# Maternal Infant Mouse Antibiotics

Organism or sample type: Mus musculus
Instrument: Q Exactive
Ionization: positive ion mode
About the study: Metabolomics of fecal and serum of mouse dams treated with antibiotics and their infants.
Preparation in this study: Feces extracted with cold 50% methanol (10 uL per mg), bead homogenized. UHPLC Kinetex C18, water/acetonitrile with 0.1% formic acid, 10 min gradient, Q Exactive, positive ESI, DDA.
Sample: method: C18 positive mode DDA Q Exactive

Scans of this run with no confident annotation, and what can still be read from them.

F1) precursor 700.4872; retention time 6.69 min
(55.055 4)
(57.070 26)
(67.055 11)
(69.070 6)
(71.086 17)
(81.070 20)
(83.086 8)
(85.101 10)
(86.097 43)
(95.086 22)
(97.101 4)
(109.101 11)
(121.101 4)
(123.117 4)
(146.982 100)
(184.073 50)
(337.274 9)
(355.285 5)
Probably PC 28:0, C36H72NO8P, as [M+Na]+.
Annotated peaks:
  55.055 C4H7+
  57.070 C4H9+
  67.055 C5H7+
  69.070 C5H9+
  71.086 C5H11+
  81.070 C6H9+
  83.086 C6H11+
  85.101 C6H13+
  86.097 C5H12N+
  95.086 C7H11+
  109.101 C8H13+
  121.101 C9H13+
  123.117 C9H15+
  146.982 C2H5NaO4P+
  337.274 C21H37O3+
  355.285 C21H39O4+

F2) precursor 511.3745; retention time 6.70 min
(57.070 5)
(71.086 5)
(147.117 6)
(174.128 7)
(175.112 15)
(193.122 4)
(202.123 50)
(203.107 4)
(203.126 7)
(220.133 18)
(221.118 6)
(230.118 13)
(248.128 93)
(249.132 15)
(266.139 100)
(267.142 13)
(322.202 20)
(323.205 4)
Best ion formula, uncertain: C28H51N2O6+. Another ion of the same compound would help confirm this.
Annotated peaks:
  57.070 C4H9+
  71.086 C5H11+
  147.117 C11H15+
  174.128 C12H16N+
  175.112 C12H15O+
  202.123 C13H16NO+
  203.107 C13H15O2+
  220.133 C13H18NO2+
  221.118 C13H17O3+
  230.118 C14H16NO2+
  248.128 C14H18NO3+
  266.139 C14H20NO4+
  322.202 C18H28NO4+ (C10H23NO2 lost)

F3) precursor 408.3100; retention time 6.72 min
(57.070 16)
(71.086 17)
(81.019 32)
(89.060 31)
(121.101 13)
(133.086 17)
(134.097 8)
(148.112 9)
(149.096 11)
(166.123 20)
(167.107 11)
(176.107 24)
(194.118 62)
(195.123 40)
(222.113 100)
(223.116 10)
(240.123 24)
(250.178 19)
Small ions: 167.107 C10H15O2+, 166.123 C10H16NO+, 149.096 C10H13O+, 148.112 C10H14N+, 134.097 C9H12N+, 133.086 C6H13O3+, 121.101 C9H13+, 89.060 C4H9O2+, 71.086 C5H11+, 57.070 C4H9+. Commonly read as 133.086 (polyethylene glycol unit), 89.060 (polyethylene glycol unit), though other structures fit. Formula: undetermined. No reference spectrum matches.

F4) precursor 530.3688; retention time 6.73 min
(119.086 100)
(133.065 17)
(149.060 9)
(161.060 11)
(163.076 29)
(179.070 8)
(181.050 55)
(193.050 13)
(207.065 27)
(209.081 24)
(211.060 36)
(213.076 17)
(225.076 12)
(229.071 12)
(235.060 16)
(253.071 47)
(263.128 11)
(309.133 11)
Best ion formula, uncertain: C28H52NO8+.
Annotated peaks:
  119.086 C9H11+
  133.065 C9H9O+
  149.060 C9H9O2+
  161.060 C10H9O2+
  163.076 C10H11O2+
  179.070 C10H11O3+
  181.050 C9H9O4+
  193.050 C10H9O4+
  207.065 C11H11O4+
  209.081 C11H13O4+
  211.060 C10H11O5+
  213.076 C10H13O5+
  225.076 C11H13O5+
  229.071 C10H13O6+
  235.060 C12H11O5+
  253.071 C12H13O6+
  263.128 C15H19O4+

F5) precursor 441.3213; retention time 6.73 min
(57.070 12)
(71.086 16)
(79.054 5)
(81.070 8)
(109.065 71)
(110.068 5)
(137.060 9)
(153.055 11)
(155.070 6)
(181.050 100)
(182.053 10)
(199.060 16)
Best ion formula, uncertain: C25H45O6+.
Annotated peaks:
  57.070 C4H9+
  71.086 C5H11+
  79.054 C6H7+
  81.070 C6H9+
  109.065 C7H9O+
  137.060 C8H9O2+
  153.055 C8H9O3+
  155.070 C8H11O3+
  181.050 C9H9O4+
  199.060 C9H11O5+
Structure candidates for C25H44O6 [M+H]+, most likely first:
  3,4-bis(2-ethylhexoxycarbonyl)cyclohexane-1-carboxylic acid, CCCCC(CC)COC(=O)C1CCC(C(=O)O)CC1C(=O)OCC(CC)CCCC (0.09)
  3,5-bis(2-ethylhexoxycarbonyl)cyclohexane-1-carboxylic acid, CCCCC(CC)COC(=O)C1CC(C(=O)O)CC(C(=O)OCC(CC)CCCC)C1 (0.05)
  2,5-bis(2-ethylhexoxycarbonyl)cyclohexane-1-carboxylic acid, CCCCC(CC)COC(=O)C1CCC(C(=O)OCC(CC)CCCC)C(C(=O)O)C1 (0.05)
  CC(C)CCCCCOC(=O)C1CCC(C(=O)O)CC1C(=O)OCCCCCC(C)C (0.04)
  3,4-bis(octoxycarbonyl)cyclohexane-1-carboxylic acid, CCCCCCCCOC(=O)C1CCC(C(=O)O)CC1C(=O)OCCCCCCCC (0.03)
  not listed (0.74)

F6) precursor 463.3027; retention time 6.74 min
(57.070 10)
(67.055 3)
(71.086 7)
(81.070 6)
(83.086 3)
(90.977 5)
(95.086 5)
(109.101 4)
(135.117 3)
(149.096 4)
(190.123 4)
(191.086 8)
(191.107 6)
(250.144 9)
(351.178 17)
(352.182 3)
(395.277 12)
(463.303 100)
Small ions: 149.096 C10H13O+, 135.117 C10H15+, 109.101 C8H13+, 95.086 C7H11+, 83.086 C6H11+, 81.070 C6H9+, 71.086 C5H11+, 67.055 C5H7+, 57.070 C4H9+. Candidate ion formulas, none certain: C22H43N2O8+ 0.14. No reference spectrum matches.

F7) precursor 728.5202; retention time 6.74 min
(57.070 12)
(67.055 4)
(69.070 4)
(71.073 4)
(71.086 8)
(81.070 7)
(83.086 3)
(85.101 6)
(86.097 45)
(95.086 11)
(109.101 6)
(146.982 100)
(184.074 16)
Best ion formula, uncertain: C38H76NNaO8P+. Class: Glycerophospholipids.
Annotated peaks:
  57.070 C4H9+
  71.086 C5H11+
  81.070 C6H9+
  85.101 C6H13+
  86.097 C5H12N+
  95.086 C7H11+
  109.101 C8H13+
  146.982 C2H5NaO4P+

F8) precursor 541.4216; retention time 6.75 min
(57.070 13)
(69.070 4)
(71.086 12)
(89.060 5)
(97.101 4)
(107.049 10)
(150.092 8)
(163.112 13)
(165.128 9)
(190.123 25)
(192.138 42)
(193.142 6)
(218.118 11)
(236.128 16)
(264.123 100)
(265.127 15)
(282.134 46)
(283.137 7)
Candidate ion formulas, none certain: C30H57N2O6+ 0.78. If right, neutral C30H53NO6, [M+NH4]+. If C30H57N2O6+: assigned ions: 282.134 C14H20NO5+, 264.123 C14H18NO4+, 236.128 C13H18NO3+, 218.118 C13H16NO2+, 192.138 C12H18NO+, 190.123 C12H16NO+, 165.128 C11H17O+, 163.112 C11H15O+, 150.092 C9H12NO+, 107.049 C7H7O+, 97.101 C7H13+, 71.086 C5H11+, 69.070 C5H9+, 57.070 C4H9+. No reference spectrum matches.

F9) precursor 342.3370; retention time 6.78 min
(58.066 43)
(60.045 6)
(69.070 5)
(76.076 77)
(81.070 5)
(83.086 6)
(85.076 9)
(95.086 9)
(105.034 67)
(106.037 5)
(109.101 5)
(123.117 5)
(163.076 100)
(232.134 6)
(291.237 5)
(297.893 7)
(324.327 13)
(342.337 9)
Likely formula C21H43NO2 ([M+H]+, ion C21H44NO2+).

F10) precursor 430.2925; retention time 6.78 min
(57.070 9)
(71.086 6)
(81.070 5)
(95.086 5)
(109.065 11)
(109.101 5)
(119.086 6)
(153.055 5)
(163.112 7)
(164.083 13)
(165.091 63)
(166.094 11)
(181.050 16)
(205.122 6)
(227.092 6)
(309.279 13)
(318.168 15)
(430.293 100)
Likely formula C24H41NO4 ([M+Na]+, ion C24H41NNaO4+). Another ion of the same compound would help confirm this.
Annotated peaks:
  57.070 C4H9+
  71.086 C5H11+
  81.070 C6H9+
  95.086 C7H11+
  109.065 C7H9O+
  109.101 C8H13+
  119.086 C9H11+
  153.055 C8H9O3+
  163.112 C11H15O+
  164.083 C10H12O2+•
  165.091 C10H13O2+
  181.050 C9H9O4+
  205.122 C13H17O2+
  309.279 C20H37O2+ (C4H4NNaO2 lost)
  318.168 C16H25NNaO4+ (C8H16 lost)
  430.293 precursor

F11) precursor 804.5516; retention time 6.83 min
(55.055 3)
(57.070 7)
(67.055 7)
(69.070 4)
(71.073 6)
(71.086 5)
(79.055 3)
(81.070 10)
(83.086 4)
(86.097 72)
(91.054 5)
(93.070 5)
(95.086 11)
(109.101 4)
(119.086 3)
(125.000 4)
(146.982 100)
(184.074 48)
Likely formula C44H80NO8P ([M+Na]+, ion C44H80NNaO8P+).
Annotated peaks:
  57.070 C4H9+
  67.055 C5H7+
  69.070 C5H9+
  71.086 C5H11+
  81.070 C6H9+
  83.086 C6H11+
  86.097 C5H12N+
  91.054 C7H7+
  93.070 C7H9+
  95.086 C7H11+
  146.982 C2H5NaO4P+

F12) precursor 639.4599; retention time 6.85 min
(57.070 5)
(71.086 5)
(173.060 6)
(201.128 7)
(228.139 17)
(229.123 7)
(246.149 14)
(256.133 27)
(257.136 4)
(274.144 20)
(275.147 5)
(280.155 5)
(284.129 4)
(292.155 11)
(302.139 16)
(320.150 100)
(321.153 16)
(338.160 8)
Best ion formula, uncertain: C38H64NaO6+. Another ion of the same compound would help confirm this. Much of the strong signal is not assigned to this ion.

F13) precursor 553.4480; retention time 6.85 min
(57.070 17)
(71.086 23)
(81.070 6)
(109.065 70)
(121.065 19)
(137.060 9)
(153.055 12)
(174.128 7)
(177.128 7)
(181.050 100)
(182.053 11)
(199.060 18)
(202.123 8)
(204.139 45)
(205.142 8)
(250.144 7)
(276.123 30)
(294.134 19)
Best ion formula, uncertain: C33H61O6+.
Annotated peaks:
  57.070 C4H9+
  71.086 C5H11+
  81.070 C6H9+
  109.065 C7H9O+
  121.065 C8H9O+
  137.060 C8H9O2+
  153.055 C8H9O3+
  177.128 C12H17O+
  181.050 C9H9O4+
  199.060 C9H11O5+
Structure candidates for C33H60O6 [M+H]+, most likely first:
  tris(2-ethylhexyl) cyclohexane-1,2,4-tricarboxylate, CCCCC(CC)COC(=O)C1CCC(C(=O)OCC(CC)CCCC)C(C(=O)OCC(CC)CCCC)C1 (0.07)
  trioctyl cyclohexane-1,2,4-tricarboxylate, CCCCCCCCOC(=O)C1CCC(C(=O)OCCCCCCCC)C(C(=O)OCCCCCCCC)C1 (0.04)
  tris(2-ethylhexyl) cyclohexane-1,2,3-tricarboxylate, CCCCC(CC)COC(=O)C1CCCC(C(=O)OCC(CC)CCCC)C1C(=O)OCC(CC)CCCC (0.04)
  tris(6-methylheptyl) cyclohexane-1,3,5-tricarboxylate, CC(C)CCCCCOC(=O)C1CC(C(=O)OCCCCCC(C)C)CC(C(=O)OCCCCCC(C)C)C1 (0.04)
  not listed (0.81)

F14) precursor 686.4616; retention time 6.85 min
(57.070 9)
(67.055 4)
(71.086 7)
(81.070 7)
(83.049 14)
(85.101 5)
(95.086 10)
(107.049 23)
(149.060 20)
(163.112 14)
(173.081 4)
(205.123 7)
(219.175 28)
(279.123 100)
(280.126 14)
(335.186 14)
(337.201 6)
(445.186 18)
Likely formula C40H60O8 ([M+NH4]+, ion C40H64NO8+). Class: Benzene and substituted derivatives.
Annotated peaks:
  57.070 C4H9+
  67.055 C5H7+
  71.086 C5H11+
  81.070 C6H9+
  83.049 C5H7O+
  85.101 C6H13+
  95.086 C7H11+
  107.049 C7H7O+
  149.060 C9H9O2+
  163.112 C11H15O+
  205.123 C13H17O2+
  219.175 C15H23O+
  279.123 C15H19O5+
  335.186 C19H27O5+
  337.201 C19H29O5+
  445.186 C24H29O8+
Structure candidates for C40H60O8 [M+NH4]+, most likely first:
  CC(C)(C)c1cc(CCC(=O)OCC2(COC(=O)CCc3cc(C(C)(C)C)c(O)c(C(C)(C)C)c3)COCOC2)cc(C(C)(C)C)c1O (in silico) (0.14)
  CC(COC=O)(COC(=O)CCc1cc(C(C)(C)C)c(O)c(C(C)(C)C)c1)COC(=O)CCc1cc(C(C)(C)C)c(O)c(C(C)(C)C)c1 (0.05)
  not listed (0.81)

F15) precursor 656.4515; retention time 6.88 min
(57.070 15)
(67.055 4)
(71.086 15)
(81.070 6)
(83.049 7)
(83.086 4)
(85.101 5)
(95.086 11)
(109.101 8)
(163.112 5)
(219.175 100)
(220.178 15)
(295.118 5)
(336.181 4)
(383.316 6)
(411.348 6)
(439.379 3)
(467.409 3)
Small ions: 163.112 C11H15O+, 109.101 C8H13+, 95.086 C7H11+, 83.049 C5H7O+, 81.070 C6H9+, 71.086 C5H11+, 57.070 C4H9+. Candidate ion formulas, none certain: C39H62NO7+ 0.22. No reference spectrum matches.
